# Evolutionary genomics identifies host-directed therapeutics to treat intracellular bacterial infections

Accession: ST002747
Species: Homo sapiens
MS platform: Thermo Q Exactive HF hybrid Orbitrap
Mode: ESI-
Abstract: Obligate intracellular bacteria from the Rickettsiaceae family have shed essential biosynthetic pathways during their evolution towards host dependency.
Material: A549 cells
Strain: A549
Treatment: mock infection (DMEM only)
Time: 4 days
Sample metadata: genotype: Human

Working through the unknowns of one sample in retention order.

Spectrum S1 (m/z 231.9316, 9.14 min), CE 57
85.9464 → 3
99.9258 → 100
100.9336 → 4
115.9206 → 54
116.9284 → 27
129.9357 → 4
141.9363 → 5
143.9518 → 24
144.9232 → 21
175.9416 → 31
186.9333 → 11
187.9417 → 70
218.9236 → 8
Reads as inorganic or metal-containing ion. Estimated probability 0.80.

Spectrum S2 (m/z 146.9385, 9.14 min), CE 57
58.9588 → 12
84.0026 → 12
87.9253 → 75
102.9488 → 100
Likely iron adduct ion: FeC2H3O4-. A better scan would help confirm this. Estimated probability 0.94.

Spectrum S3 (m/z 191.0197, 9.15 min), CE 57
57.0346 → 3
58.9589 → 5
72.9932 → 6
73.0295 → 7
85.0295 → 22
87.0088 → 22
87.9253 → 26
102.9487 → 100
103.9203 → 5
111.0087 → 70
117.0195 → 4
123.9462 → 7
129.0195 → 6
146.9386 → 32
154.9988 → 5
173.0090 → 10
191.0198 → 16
Likely formula C6H8O7 ([M-H]-, ion C6H7O7-). Much of the strong signal is not assigned to this ion. The spectrum may be mixed.

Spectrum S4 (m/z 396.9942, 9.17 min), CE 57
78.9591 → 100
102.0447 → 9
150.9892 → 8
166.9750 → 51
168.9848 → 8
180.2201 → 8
Reads as inorganic or metal-containing ion. Estimated probability 0.65.

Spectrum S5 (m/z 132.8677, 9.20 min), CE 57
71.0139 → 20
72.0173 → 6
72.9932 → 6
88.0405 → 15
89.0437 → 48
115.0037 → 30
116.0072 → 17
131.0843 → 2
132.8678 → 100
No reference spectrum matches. No formula scored well. The spectrum may be mixed.

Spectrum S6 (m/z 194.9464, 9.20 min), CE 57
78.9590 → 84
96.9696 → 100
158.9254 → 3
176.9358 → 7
Reads as inorganic or metal-containing ion. Estimated probability 0.80.

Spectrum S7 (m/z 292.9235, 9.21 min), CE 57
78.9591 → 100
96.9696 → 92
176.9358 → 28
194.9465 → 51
Reads as inorganic or metal-containing ion. Estimated probability 0.80.

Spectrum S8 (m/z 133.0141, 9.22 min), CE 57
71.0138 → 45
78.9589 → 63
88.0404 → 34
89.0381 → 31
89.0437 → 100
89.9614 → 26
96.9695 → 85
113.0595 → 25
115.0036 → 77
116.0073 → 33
Ion formula C4H5O5-; adduct and structure open. A better scan would help confirm this. The spectrum may be mixed.

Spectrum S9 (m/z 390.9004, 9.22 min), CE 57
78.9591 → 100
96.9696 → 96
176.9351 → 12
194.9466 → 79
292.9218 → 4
Reads as inorganic or metal-containing ion. Estimated probability 0.80.

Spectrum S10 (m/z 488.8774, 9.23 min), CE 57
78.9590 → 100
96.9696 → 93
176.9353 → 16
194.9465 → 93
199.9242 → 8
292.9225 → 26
Reads as inorganic or metal-containing ion. Estimated probability 0.80.

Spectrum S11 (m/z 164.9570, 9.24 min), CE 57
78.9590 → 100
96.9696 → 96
Reads as inorganic or metal-containing ion. Estimated probability 0.65.

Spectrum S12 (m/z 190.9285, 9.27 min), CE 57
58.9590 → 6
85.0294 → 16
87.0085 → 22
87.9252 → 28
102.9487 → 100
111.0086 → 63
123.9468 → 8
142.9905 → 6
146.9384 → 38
Reads as inorganic or metal-containing ion. Estimated probability 0.80.

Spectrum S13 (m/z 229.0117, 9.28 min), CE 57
78.9590 → 100 = O3P-
96.9696 → 26 = H2O4P-
138.9799 → 8 = C2H4O5P- loss of C3H6O3
211.0011 → 13 = C5H8O7P- loss of H2O
229.0121 → 11 = C5H10O8P- precursor
[M-H]- of C5H11O8P; best candidate, uncertain: Ribose-5-phosphate, O=CC(O)C(O)C(O)COP(=O)(O)O. Estimated probability 0.54.
Candidates for C5H11O8P [M-H]-, with the chance of each: Ribose-5-phosphate, O=CC(O)C(O)C(O)COP(=O)(O)O 0.54 | Ribose 5-phosphate, O=P(O)(O)OCC1OC(O)C(O)C1O 0.08 | ribose 1-phosphate, O=P(O)(O)OC1OC(CO)C(O)C1O 0.06 | none of these 0.32

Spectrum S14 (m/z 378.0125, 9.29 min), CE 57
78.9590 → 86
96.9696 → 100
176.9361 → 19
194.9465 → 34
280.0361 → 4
Reads as inorganic or metal-containing ion. Estimated probability 0.80.

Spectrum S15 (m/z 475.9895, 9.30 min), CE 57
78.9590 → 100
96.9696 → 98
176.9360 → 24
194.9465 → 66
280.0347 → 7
Reads as inorganic or metal-containing ion. Estimated probability 0.80.

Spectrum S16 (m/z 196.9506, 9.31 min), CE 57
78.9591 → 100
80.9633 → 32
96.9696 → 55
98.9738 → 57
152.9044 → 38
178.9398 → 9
Reads as inorganic or metal-containing ion. Estimated probability 0.80.

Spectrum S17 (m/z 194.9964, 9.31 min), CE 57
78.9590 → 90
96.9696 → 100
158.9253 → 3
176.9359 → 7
Reads as inorganic or metal-containing ion. Estimated probability 0.80. The spectrum may be mixed.

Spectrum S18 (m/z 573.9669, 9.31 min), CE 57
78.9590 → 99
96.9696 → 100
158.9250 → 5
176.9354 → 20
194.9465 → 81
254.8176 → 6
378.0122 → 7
Reads as inorganic or metal-containing ion. Estimated probability 0.80.

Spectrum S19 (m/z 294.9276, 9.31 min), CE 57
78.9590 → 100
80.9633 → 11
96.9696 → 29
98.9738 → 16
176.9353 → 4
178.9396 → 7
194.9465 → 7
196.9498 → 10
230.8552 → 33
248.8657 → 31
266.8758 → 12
Reads as inorganic or metal-containing ion. Estimated probability 0.80.

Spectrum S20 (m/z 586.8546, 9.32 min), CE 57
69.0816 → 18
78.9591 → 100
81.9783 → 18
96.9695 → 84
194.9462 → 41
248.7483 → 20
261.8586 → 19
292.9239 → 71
Reads as inorganic or metal-containing ion. Estimated probability 0.80.

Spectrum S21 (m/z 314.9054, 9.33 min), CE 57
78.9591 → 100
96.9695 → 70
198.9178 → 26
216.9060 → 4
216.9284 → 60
Reads as inorganic or metal-containing ion. Estimated probability 0.80.

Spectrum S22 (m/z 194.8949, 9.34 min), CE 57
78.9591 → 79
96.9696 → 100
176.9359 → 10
Reads as inorganic or metal-containing ion. Estimated probability 0.80. The spectrum may be mixed.

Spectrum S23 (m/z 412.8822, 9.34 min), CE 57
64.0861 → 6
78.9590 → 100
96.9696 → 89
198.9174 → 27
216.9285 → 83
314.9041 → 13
Reads as inorganic or metal-containing ion. Estimated probability 0.80.

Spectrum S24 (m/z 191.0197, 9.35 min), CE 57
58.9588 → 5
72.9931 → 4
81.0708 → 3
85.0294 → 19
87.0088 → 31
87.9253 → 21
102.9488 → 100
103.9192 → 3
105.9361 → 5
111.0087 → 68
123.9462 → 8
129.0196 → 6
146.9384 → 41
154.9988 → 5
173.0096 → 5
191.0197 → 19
Likely formula C6H8O7 ([M-H]-, ion C6H7O7-). Much of the strong signal is not assigned to this ion. The spectrum may be mixed.

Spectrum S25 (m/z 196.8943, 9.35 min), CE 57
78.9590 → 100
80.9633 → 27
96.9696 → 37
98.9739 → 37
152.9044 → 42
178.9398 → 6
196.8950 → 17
Reads as inorganic or metal-containing ion. Estimated probability 0.80. The spectrum may be mixed.
